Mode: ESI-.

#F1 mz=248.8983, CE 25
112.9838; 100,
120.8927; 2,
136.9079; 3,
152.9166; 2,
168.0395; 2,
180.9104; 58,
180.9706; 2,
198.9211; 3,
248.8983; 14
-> Likely inorganic or metal-containing ion. Confidence 0.80. The spectrum may be mixed. tR 164 s.

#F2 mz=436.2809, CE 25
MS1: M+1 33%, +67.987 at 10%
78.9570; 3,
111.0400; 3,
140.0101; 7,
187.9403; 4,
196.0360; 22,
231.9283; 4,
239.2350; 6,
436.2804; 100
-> Best ion formula, uncertain: C21H43NO6P-. This scan alone may not settle the call. Confidence 0.70. tR 147 s.
Annotated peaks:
  436.2804 C21H43NO6P- precursor
  196.0360 C5H11NO5P-
  140.0101 C2H7NO4P-

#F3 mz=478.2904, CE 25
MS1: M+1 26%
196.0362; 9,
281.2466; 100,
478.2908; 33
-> Tentatively the lipid LPE 18:1 (C23H46NO7P, [M-H]-). Confidence 0.56. tR 134 s.
Annotated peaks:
  478.2908 C23H45NO7P- precursor
  281.2466 C18H33O2-
  196.0362 C5H11NO5P-

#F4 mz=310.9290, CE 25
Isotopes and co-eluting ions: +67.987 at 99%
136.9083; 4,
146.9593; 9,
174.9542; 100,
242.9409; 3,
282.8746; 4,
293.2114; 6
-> Likely inorganic or metal-containing ion. Confidence 0.80. tR 118 s.

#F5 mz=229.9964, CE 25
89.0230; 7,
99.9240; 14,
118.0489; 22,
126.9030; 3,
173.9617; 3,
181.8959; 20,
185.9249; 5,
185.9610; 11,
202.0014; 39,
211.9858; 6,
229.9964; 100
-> Mass differences fit CO to 202.0014. The spectrum may be mixed. tR 117 s.

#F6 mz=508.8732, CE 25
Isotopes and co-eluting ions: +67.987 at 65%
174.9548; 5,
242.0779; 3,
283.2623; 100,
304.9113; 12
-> Likely inorganic or metal-containing ion. This scan alone may not settle the call. Confidence 0.78. tR 161 s.

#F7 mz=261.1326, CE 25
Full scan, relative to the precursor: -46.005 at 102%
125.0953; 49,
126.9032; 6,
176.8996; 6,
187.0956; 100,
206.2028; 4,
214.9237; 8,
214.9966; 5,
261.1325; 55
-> Best ion formula, uncertain: C12H21O6-. Confidence 0.51. tR 117 s.
Annotated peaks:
  261.1325 C12H21O6- precursor
  187.0956 C9H15O4-
  125.0953 C8H13O-

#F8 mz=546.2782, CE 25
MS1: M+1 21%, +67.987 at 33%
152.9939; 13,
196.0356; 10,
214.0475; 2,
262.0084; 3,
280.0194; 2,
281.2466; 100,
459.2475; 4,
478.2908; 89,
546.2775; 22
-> Tentatively the lipid LPE 18:1 (C23H46NO7P, [M-H+HCOONa]-). Another ion of the same compound would help confirm this. Confidence 0.52. tR 140 s.
Annotated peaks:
  546.2775 C24H46NNaO9P- precursor
  478.2908 C23H45NO7P-
  281.2466 C18H33O2-

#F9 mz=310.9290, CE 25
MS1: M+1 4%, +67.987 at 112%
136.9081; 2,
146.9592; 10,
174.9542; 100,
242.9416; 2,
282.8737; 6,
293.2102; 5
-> Likely inorganic or metal-containing ion. Confidence 0.80. tR 163 s.

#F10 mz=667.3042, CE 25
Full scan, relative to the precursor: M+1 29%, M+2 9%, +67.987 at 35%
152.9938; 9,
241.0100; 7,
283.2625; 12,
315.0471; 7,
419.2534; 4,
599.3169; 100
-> Likely the lipid LPI 18:0 (C27H53O12P, [M-H+HCOONa]-). Another ion of the same compound would help confirm this. Confidence 0.79. tR 141 s.
Annotated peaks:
  599.3169 C27H52O12P-
  283.2625 C18H35O2-

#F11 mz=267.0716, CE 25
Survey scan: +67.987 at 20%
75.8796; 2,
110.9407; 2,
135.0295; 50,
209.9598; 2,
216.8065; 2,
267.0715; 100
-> Best ion formula, uncertain: C10H11N4O5-. Confidence 0.54. tR 142 s.
Ranked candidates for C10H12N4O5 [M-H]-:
  Inosine, O=c1nc[nH]c2c1ncn2C1OC(CO)C(O)C1O (0.34)
  Allopurinol riboside, OCC1OC(n2ncc3c(O)ncnc32)C(O)C1O (0.04)
  something else (0.62)

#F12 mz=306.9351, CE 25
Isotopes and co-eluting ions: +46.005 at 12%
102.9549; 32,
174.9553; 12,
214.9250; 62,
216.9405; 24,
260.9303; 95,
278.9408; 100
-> Likely inorganic or metal-containing ion. Confidence 0.80. tR 173 s.

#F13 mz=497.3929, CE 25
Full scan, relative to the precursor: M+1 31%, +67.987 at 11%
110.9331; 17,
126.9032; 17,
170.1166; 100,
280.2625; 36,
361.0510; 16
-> Best ion formula, uncertain: C28H53N2O5-. Confidence 0.59. tR 165 s.
Annotated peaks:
  280.2625 C18H34NO-
  170.1166 C9H16NO2-

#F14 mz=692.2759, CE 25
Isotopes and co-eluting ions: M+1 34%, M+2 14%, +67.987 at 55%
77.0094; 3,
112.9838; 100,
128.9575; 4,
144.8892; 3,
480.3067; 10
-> No annotation. tR 121 s.

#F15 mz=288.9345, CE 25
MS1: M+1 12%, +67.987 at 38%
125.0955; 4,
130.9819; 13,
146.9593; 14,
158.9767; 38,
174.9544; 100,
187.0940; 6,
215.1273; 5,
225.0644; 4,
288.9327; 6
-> Likely inorganic or metal-containing ion. Confidence 0.80. tR 162 s.

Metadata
Species: Mus musculus
Acquired on: Thermo Q Exactive Plus Orbitrap
Treatment: normal diet
Material: liver
Time: 16 weeks
Method: negative mode, reversed phase C18
Genotype: LBP overexpression knock-in (LBP KI/KI)
This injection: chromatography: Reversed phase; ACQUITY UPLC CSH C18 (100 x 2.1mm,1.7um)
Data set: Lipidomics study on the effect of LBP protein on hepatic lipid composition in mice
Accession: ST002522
